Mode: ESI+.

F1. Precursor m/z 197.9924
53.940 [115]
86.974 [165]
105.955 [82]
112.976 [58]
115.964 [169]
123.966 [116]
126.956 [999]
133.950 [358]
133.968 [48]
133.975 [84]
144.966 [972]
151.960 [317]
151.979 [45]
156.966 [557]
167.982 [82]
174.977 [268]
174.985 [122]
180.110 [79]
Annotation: Likely inorganic or metal-containing ion. It comes off at 14.8 min.

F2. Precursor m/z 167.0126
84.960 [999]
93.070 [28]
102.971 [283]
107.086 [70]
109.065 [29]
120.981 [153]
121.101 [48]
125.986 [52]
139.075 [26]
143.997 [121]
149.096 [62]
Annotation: Likely inorganic or metal-containing ion. It comes off at 14.8 min.

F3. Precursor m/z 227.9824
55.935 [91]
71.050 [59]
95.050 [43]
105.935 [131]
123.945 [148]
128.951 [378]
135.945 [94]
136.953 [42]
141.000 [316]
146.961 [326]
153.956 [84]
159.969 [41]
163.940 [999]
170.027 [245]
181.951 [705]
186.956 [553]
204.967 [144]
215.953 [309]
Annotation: Likely inorganic or metal-containing ion. It comes off at 14.9 min.

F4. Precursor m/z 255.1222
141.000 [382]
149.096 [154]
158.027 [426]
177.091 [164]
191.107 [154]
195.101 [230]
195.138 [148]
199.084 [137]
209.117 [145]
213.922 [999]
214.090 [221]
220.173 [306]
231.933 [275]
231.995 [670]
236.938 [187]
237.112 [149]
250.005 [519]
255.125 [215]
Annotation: Best ion formula, uncertain: C13H19O5+. The call may need more than this one scan. Some main peaks are unassigned, so the spectrum may be mixed. It comes off at 14.9 min.

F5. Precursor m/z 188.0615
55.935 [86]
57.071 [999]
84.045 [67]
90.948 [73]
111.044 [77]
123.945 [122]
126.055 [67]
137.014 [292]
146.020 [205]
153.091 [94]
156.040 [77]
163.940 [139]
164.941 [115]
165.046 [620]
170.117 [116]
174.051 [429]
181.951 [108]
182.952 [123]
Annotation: Low-mass fragments fit 153.091 C9H13O2+, 126.055 C6H8NO2+, 111.044 C6H7O2+. It comes off at 14.9 min.

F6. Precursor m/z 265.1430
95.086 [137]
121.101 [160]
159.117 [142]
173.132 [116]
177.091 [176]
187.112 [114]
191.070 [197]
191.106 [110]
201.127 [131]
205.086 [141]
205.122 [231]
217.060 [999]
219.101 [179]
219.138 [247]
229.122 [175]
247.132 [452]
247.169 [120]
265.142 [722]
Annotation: C15H21O4+; most likely C15H20O4 as [M+H]+. No structure assigned. It comes off at 14.9 min.
Annotated peaks: 95.086 C7H11+; 121.101 C9H13+; 159.117 C12H15+; 173.132 C13H17+; 177.091 C11H13O2+; 187.112 C13H15O+; 191.070 C11H11O3+; 191.106 C12H15O2+; 201.127 C14H17O+; 205.086 C12H13O3+; 205.122 C13H17O2+; 219.101 C13H15O3+; 219.138 C14H19O2+; 229.122 C15H17O2+; 247.132 C15H19O3+; 265.142 precursor

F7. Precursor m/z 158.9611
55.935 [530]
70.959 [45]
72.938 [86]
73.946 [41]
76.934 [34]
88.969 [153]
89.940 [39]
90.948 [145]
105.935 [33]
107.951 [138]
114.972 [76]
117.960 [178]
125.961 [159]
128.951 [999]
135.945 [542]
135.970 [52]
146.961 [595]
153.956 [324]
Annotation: Likely inorganic or metal-containing ion. It comes off at 14.9 min.

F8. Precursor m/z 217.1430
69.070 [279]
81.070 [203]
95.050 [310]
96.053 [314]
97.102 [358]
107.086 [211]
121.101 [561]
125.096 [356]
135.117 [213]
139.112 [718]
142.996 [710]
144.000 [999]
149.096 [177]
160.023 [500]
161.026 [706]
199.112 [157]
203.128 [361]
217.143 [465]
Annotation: Ion formula C11H21O4+; adduct and structure open. It comes off at 14.9 min.
Annotated peaks: 69.070 C5H9+; 81.070 C6H9+; 95.050 C6H7O+; 97.102 C7H13+; 107.086 C8H11+; 121.101 C9H13+; 125.096 C8H13O+; 135.117 C10H15+; 139.112 C9H15O+; 149.096 C10H13O+; 203.128 C10H19O4+; 217.143 precursor

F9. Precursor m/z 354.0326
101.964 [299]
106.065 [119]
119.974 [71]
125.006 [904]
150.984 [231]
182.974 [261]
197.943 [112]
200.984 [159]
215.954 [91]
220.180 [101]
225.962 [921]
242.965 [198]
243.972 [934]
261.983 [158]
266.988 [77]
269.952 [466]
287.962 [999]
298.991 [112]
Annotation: Likely inorganic or metal-containing ion. It comes off at 15.0 min.

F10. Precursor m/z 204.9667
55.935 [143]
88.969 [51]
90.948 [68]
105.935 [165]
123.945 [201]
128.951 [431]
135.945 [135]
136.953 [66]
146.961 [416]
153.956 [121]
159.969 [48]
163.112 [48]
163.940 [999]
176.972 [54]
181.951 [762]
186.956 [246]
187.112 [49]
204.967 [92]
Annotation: Likely inorganic or metal-containing ion. It comes off at 15.0 min.

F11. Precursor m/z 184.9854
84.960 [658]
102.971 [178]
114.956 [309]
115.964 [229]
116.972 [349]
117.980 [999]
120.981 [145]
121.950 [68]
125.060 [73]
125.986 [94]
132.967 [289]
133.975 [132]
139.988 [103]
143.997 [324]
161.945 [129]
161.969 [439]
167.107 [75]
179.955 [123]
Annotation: Likely inorganic or metal-containing ion. It comes off at 15.0 min.

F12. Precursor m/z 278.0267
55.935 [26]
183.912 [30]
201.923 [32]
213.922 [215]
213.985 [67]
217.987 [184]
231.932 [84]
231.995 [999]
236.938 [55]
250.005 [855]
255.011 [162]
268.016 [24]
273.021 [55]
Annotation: Likely metal adduct ion. It comes off at 15.0 min.

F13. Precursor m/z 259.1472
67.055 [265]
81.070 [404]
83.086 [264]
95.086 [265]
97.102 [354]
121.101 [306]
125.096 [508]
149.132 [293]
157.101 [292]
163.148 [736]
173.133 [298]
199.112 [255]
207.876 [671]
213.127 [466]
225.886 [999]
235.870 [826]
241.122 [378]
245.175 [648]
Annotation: Low-mass fragments fit 163.148 C12H19+, 157.101 C12H13+, 149.132 C11H17+, 125.096 C8H13O+, 121.101 C9H13+, 97.102 C7H13+, 95.086 C7H11+, 83.086 C6H11+, 81.070 C6H9+. It comes off at 15.0 min.

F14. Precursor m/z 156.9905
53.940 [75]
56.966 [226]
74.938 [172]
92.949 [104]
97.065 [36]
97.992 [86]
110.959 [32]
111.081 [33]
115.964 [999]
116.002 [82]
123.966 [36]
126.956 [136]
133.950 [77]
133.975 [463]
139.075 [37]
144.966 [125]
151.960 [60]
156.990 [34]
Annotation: Likely inorganic or metal-containing ion. It comes off at 15.1 min.

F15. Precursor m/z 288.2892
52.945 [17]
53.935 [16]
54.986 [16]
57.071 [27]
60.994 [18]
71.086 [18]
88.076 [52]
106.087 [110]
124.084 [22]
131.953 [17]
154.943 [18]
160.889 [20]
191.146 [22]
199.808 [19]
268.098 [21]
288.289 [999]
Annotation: Ion formula C17H38NO2+; adduct and structure open. It comes off at 15.1 min.
Structure candidates for C17H34O2 [M+NH4]+, most likely first: Methyl hexadecanoate, CCCCCCCCCCCCCCCC(=O)OC, p=30%; FA 17:0, CCCCCCCCCCCCCCCCC(=O)O, p=12%; other, p=58%
Annotated peaks: 57.071 C4H9+; 71.086 C5H11+; 88.076 C4H10NO+; 106.087 C4H12NO2+; 288.289 precursor

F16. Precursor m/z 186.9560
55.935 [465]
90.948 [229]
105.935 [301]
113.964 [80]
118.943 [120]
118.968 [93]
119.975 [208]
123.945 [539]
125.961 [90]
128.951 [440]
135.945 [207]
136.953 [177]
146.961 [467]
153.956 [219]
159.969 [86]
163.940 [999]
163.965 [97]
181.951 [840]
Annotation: Likely inorganic or metal-containing ion. It comes off at 15.1 min.

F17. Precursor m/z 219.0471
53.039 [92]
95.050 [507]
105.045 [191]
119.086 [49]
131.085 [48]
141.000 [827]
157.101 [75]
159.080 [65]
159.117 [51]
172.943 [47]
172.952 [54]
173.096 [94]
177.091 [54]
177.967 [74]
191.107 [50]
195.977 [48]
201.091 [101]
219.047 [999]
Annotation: Tentatively Diphenylsulfone, O=S(=O)(c1ccccc1)c1ccccc1 (C12H10O2S, [M+H]+). Likely class: Benzene and substituted derivatives. It comes off at 15.1 min.
Structure candidates for C12H10O2S [M+H]+, most likely first: Diphenylsulfone, O=S(=O)(c1ccccc1)c1ccccc1, p=67%; other, p=33%
Annotated peaks: 53.039 C4H5+; 95.050 C6H7O+; 119.086 C9H11+; 131.085 C10H11+; 141.000 C6H5O2S+; 159.080 C11H11O+; 219.047 precursor

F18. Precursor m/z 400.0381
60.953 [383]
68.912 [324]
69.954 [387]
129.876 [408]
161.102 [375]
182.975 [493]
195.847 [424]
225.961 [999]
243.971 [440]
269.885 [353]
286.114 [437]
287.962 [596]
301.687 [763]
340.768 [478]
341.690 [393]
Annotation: Likely inorganic or metal-containing ion. It comes off at 15.2 min.

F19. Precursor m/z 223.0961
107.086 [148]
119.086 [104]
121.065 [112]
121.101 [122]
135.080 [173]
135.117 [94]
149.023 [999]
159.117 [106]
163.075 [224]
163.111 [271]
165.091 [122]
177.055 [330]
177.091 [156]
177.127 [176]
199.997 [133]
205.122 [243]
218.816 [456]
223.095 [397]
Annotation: Tentatively Diethyl phthalate, CCOC(=O)c1ccccc1C(=O)OCC or a related isomer (C12H14O4, [M+H]+). It comes off at 15.2 min.
Structure candidates for C12H14O4 [M+H]+, most likely first: Diethyl phthalate, CCOC(=O)c1ccccc1C(=O)OCC, p=46%; other, p=54%
Annotated peaks: 107.086 C8H11+; 119.086 C9H11+; 121.065 C8H9O+; 121.101 C9H13+; 135.080 C9H11O+; 135.117 C10H15+; 149.023 C8H5O3+; 163.075 C10H11O2+; 165.091 C10H13O2+; 177.055 C10H9O3+; 177.091 C11H13O2+; 223.095 precursor

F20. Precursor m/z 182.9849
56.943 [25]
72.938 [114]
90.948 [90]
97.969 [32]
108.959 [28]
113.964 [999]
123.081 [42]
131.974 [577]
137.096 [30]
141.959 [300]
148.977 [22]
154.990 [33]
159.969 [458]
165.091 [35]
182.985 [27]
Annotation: Likely inorganic or metal-containing ion. It comes off at 15.2 min.

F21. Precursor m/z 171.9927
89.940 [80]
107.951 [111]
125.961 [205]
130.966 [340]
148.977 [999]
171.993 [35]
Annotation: Likely inorganic or metal-containing ion. It comes off at 15.2 min.

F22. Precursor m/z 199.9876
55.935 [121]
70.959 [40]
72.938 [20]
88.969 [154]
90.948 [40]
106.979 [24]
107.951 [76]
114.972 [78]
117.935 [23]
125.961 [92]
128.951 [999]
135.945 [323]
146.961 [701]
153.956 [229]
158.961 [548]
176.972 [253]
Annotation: Likely inorganic or metal-containing ion. It comes off at 15.2 min.

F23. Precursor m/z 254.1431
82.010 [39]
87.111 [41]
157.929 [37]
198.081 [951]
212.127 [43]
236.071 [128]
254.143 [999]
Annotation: Likely Irgarol, CSc1nc(NC2CC2)nc(NC(C)(C)C)n1 (C11H19N5S, [M+H]+). Likely class: Triazines. It comes off at 15.3 min.
Structure candidates for C11H19N5S [M+H]+, most likely first: Irgarol, CSc1nc(NC2CC2)nc(NC(C)(C)C)n1, p=90%; other, p=10%
Annotated peaks: 198.081 C7H12N5S+ from *Nc1nc(NC2CC2)nc(SC)n1; 254.143 precursor

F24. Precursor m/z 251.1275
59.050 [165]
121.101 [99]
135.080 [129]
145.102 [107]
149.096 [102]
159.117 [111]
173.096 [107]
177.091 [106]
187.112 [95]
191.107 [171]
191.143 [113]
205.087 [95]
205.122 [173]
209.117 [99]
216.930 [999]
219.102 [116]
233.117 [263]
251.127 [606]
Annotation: C14H19O4+; most likely C14H18O4 as [M+H]+. No structure assigned. It comes off at 15.3 min.
Annotated peaks: 59.050 C3H7O+; 121.101 C9H13+; 135.080 C9H11O+; 145.102 C11H13+; 149.096 C10H13O+; 159.117 C12H15+; 173.096 C12H13O+; 177.091 C11H13O2+; 187.112 C13H15O+; 191.107 C12H15O2+; 205.087 C12H13O3+; 205.122 C13H17O2+; 209.117 C12H17O3+; 219.102 C13H15O3+; 233.117 C14H17O3+; 251.127 precursor

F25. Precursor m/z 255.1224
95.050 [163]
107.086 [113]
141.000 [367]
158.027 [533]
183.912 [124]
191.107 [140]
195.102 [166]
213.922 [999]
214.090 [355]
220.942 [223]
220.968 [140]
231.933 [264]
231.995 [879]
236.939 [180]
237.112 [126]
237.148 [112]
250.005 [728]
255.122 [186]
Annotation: Best ion formula, uncertain: C13H19O5+. The call may need more than this one scan. Some main peaks are unassigned, so the spectrum may be mixed. It comes off at 15.3 min.

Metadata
Species named by the depositors: Synechococcus and Environmental
MS platform: Q-Exactive HF
Preparation in this study: DOM extracted on PPL solid phase; LC-MS/MS on Q-Exactive HF in positive mode, data-dependent MS2.
Method: Q-Exactive HF, positive mode, MS2
Project: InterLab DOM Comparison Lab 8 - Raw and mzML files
